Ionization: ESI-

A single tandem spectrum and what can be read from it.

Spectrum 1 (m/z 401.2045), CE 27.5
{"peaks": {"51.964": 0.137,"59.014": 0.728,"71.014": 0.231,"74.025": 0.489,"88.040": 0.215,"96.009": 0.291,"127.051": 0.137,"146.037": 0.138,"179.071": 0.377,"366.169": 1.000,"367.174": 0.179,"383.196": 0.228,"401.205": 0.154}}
Mass differences fit H2O to 383.196, H2O + NH3 to 366.169. Ranked ion formulas (unconfirmed): C17H29N4O7- (88% of fragment height). If right, neutral C17H30N4O7, [M-H]-. Under C17H29N4O7-: assigned ions: 383.196 C17H27N4O6-, 366.169 C17H24N3O6-, 179.071 C10H11O3-, 146.037 C7H4N3O-, 127.051 C5H7N2O2-, 96.009 C4H2NO2-, 88.040 C3H6NO2-, 74.025 C2H4NO2-, 71.014 C3H3O2-, 59.014 C2H3O2-.
